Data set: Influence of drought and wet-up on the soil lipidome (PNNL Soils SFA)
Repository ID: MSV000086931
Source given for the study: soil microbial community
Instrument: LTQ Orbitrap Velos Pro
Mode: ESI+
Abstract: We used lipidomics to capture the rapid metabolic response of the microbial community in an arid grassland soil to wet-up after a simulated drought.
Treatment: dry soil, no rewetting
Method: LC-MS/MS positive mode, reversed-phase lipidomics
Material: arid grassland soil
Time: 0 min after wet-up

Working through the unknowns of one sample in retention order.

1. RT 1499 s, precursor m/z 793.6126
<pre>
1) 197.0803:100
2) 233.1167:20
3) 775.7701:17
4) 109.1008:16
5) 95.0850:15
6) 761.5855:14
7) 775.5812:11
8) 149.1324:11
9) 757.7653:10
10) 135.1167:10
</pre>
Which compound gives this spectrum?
Neutral losses: CH4O to 761.5855. Low-mass fragments fit 149.1324 C11H17+, 135.1167 C10H15+, 109.1008 C8H13+, 95.0850 C7H11+.

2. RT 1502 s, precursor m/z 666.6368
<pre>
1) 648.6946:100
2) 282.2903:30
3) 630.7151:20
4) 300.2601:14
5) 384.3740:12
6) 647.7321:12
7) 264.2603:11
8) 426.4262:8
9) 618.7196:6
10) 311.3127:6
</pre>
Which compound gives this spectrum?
Ion formula probably C42H84NO4+. Some main peaks are unassigned, so the spectrum may be mixed.

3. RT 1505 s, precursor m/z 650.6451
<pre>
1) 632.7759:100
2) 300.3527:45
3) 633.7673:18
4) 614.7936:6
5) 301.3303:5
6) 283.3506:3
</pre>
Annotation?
The ion is C42H84NO3+. This scan alone may not settle the call. Some main peaks are unassigned, so the spectrum may be mixed.

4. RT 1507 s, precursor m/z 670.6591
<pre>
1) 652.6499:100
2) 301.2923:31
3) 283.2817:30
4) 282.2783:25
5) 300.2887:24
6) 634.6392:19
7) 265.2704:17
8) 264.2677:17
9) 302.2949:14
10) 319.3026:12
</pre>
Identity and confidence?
The ion is C42H86NO4+. The selected precursor is its M+2 isotope peak.

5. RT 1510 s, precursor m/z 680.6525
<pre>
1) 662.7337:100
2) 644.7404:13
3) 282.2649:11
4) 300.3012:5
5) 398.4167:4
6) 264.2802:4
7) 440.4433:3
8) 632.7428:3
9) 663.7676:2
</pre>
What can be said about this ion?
The ion is C43H86NO4+. This scan alone may not settle the call. Some main peaks are unassigned, so the spectrum may be mixed.

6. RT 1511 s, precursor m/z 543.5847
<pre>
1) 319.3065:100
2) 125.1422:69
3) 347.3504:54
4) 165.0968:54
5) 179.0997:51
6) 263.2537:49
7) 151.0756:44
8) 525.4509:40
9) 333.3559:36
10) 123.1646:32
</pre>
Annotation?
Ion formula probably C39H75+. This scan alone may not settle the call. Some main peaks are unassigned, so the spectrum may be mixed.

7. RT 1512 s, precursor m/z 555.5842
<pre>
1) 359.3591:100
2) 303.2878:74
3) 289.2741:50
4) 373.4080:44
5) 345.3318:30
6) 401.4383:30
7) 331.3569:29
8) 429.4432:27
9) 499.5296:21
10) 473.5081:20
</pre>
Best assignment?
The ion is C40H75+. This scan alone may not settle the call. Some main peaks are unassigned, so the spectrum may be mixed.

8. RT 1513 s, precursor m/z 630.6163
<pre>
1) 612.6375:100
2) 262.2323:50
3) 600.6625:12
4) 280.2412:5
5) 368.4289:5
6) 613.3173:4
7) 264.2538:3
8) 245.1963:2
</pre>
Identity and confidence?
Ion formula probably C42H80NO2+. This scan alone may not settle the call. Some main peaks are unassigned, so the spectrum may be mixed.

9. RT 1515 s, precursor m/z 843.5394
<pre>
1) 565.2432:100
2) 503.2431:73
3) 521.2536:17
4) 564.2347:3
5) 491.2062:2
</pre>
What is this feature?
Ion formula probably C53H71N4O5+.
Peak formulas, by exact mass: 503.2431: C32H31N4O2+; 521.2536: C32H33N4O3+; 565.2432: C33H33N4O5+

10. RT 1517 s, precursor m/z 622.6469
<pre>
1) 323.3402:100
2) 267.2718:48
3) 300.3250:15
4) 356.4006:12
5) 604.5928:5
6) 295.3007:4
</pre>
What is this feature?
Ion formula probably C41H84NO2+. This scan alone may not settle the call. Some main peaks are unassigned, so the spectrum may be mixed.

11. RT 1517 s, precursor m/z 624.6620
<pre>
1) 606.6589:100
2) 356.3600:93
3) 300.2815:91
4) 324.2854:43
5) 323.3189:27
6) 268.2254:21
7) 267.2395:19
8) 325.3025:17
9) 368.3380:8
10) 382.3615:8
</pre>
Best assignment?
Ion formula probably C41H86NO2+. This scan alone may not settle the call.

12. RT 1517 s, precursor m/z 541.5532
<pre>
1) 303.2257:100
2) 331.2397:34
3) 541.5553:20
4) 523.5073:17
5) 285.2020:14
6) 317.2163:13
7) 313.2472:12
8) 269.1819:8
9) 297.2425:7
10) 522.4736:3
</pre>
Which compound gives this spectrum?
Ion formula probably C35H73O3+. This scan alone may not settle the call. Some main peaks are unassigned, so the spectrum may be mixed.

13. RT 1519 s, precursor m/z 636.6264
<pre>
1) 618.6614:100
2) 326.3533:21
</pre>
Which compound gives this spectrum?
Ion formula probably C41H82NO3+. Some main peaks are unassigned, so the spectrum may be mixed.

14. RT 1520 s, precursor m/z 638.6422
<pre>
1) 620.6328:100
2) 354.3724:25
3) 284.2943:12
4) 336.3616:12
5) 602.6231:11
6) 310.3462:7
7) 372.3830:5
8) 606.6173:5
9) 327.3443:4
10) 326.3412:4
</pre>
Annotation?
Likely the lipid Cer 41:0;O2 (C41H83NO3, [M+H]+).
Peak formulas, by exact mass: 284.2943: C18H38NO+; 310.3462: C21H44N+; 336.3616: C23H46N+; 354.3724: C23H48NO+; 372.3830: C23H50NO2+; 602.6231: C41H80NO+ (loss of 2 H2O); 606.6173: C40H80NO2+ (loss of CH4O); 620.6328: C41H82NO2+ (loss of H2O)

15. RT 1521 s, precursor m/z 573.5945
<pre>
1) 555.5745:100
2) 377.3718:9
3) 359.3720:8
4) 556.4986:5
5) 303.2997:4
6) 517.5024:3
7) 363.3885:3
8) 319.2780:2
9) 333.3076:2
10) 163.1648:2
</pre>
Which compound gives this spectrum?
Ion formula probably C40H77O+. This scan alone may not settle the call. Some main peaks are unassigned, so the spectrum may be mixed.

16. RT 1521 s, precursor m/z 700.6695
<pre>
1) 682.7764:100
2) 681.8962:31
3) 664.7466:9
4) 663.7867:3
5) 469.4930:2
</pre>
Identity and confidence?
The ion is C43H88NO5+. The selected precursor is its M+2 isotope peak.

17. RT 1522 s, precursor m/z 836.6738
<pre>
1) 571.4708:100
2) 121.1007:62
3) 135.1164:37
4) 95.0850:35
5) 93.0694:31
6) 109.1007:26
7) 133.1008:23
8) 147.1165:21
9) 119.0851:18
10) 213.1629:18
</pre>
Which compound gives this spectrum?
Ion formula probably C53H90NO6+.
Peak formulas, by exact mass: 93.0694: C7H9+; 95.0850: C7H11+; 109.1007: C8H13+; 119.0851: C9H11+; 121.1007: C9H13+; 133.1008: C10H13+; 135.1164: C10H15+; 147.1165: C11H15+; 213.1629: C16H21+; 571.4708: C37H63O4+

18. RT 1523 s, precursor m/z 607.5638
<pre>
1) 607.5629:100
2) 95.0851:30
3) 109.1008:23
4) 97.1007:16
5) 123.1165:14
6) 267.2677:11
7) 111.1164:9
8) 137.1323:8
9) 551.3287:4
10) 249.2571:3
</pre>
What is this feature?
The ion is C39H75O4+. Likely class: Glycerolipids.
Peak formulas, by exact mass: 95.0851: C7H11+; 97.1007: C7H13+; 109.1008: C8H13+; 111.1164: C8H15+; 123.1165: C9H15+; 137.1323: C10H17+; 249.2571: C18H33+; 267.2677: C18H35O+; 607.5629: C39H75O4+ (precursor)

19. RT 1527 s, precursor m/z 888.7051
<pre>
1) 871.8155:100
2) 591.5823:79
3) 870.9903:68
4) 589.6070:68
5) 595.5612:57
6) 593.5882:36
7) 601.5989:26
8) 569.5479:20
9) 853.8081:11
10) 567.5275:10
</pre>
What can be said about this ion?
Ion formula probably C57H94NO6+.

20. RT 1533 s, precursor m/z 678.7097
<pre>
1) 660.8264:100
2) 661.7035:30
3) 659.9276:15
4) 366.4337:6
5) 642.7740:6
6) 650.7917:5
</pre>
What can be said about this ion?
Reads as inorganic or metal-containing ion.

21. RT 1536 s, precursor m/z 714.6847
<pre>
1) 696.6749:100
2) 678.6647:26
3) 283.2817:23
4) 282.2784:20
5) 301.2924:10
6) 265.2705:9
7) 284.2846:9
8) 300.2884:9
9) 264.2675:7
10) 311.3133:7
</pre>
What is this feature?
Ion formula probably C44H90NO5+. The selected precursor is its M+2 isotope peak.

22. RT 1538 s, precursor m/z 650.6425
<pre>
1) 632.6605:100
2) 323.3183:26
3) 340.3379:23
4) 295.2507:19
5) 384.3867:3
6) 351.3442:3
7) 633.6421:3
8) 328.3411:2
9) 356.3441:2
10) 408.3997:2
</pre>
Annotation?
The ion is C42H84NO3+. This scan alone may not settle the call.

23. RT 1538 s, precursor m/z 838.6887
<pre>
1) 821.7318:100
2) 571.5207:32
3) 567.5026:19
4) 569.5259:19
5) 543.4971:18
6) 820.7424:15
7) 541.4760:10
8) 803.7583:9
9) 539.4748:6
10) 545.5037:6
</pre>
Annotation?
Ion formula probably C53H92NO6+. Some main peaks are unassigned, so the spectrum may be mixed.

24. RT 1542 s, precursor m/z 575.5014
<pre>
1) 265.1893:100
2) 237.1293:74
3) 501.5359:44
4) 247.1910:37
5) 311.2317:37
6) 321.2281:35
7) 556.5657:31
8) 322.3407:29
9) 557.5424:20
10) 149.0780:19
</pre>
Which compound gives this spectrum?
Ion formula probably C37H67O4+. This scan alone may not settle the call.

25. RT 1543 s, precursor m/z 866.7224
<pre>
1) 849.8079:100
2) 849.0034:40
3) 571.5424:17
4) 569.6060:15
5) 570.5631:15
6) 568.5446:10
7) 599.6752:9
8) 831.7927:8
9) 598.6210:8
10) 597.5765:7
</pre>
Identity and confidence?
The ion is C55H96NO6+. This scan alone may not settle the call. Some main peaks are unassigned, so the spectrum may be mixed.

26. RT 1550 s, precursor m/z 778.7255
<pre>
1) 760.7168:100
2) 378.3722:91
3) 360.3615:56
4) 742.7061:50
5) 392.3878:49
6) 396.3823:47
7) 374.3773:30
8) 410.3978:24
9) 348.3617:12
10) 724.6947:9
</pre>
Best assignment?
A weak lead: Cer 49:2;O4, C49H95NO5, [M+H]+.
Peak formulas, by exact mass: 348.3617: C24H46N+; 360.3615: C25H46N+; 374.3773: C26H48N+; 378.3722: C25H48NO+; 392.3878: C26H50NO+; 396.3823: C25H50NO2+; 410.3978: C26H52NO2+; 724.6947: C49H90NO2+ (loss of 3 H2O); 742.7061: C49H92NO3+ (loss of 2 H2O); 760.7168: C49H94NO4+ (loss of H2O)

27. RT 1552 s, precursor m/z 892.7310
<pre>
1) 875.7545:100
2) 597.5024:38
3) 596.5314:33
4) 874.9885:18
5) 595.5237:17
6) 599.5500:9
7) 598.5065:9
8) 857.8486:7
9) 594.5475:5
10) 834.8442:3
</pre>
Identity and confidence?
Ion formula probably C57H98NO6+. This scan alone may not settle the call. Some main peaks are unassigned, so the spectrum may be mixed.

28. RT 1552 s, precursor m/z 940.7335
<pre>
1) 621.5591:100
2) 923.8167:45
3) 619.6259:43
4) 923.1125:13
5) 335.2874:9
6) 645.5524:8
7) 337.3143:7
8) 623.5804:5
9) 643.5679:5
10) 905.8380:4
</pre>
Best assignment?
The ion is C61H98NO6+. This scan alone may not settle the call.
Peak formulas, by exact mass: 621.5591: C43H73O2+

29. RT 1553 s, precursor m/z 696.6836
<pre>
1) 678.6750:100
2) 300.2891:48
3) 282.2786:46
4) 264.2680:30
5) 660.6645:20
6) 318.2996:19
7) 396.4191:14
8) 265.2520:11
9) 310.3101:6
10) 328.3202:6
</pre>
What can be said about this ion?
A weak lead: Cer 44:0;O3, C44H89NO4, [M+H]+.
Peak formulas, by exact mass: 264.2680: C18H34N+; 265.2520: C18H33O+; 282.2786: C18H36NO+; 300.2891: C18H38NO2+; 310.3101: C20H40NO+; 318.2996: C18H40NO3+; 328.3202: C20H42NO2+; 396.4191: C26H54NO+; 660.6645: C44H86NO2+ (loss of 2 H2O); 678.6750: C44H88NO3+ (loss of H2O)

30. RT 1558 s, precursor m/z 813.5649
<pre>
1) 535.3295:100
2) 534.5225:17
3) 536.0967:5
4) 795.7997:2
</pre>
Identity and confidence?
Likely formula C53H72N4O3 ([M+H]+, ion C53H73N4O3+). This scan alone may not settle the call.
Structure candidates for C53H72N4O3 [M+H]+, most likely first: C=CC1=C(C)C2=NC1=CC1=NC(=CC3=C(C)C4=C(O)CC(=C5NC(=C2)C(C)C5CCC(=O)OCC=C(C)CCCC(C)CCCC(C)CCCC(C)C)C4=N3)C(CC)=C1C (33%); not listed (67%)
Peak formulas, by exact mass: 535.3295: C36H43N2O2+

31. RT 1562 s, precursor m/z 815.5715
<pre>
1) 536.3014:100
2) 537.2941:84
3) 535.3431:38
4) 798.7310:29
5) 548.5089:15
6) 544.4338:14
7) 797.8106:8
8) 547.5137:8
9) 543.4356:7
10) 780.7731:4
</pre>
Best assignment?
Likely formula C53H72N4O3 ([M+H]+, ion C53H73N4O3+). The selected precursor is its M+2 isotope peak.

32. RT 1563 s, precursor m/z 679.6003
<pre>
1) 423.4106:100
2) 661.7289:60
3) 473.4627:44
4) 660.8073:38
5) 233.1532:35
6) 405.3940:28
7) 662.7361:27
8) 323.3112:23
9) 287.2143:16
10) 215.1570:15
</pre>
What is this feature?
Ion formula probably C46H79O3+. This scan alone may not settle the call.

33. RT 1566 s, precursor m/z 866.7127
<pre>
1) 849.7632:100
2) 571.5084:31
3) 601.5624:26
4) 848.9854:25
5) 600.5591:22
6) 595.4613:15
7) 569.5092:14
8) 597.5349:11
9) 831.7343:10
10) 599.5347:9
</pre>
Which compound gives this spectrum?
Ion formula probably C55H94NO6+. The selected precursor is its M+2 isotope peak.

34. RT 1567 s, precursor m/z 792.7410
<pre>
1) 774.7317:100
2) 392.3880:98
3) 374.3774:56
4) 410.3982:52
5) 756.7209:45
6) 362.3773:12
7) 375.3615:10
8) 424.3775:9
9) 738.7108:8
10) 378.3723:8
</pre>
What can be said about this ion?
A weak lead: Cer 50:2;O4, C50H97NO5, [M+H]+.
Peak formulas, by exact mass: 362.3773: C25H48N+; 374.3774: C26H48N+; 375.3615: C26H47O+; 378.3723: C25H48NO+; 392.3880: C26H50NO+; 410.3982: C26H52NO2+; 424.3775: C26H50NO3+; 738.7108: C50H92NO2+ (loss of 3 H2O); 756.7209: C50H94NO3+ (loss of 2 H2O); 774.7317: C50H96NO4+ (loss of H2O)
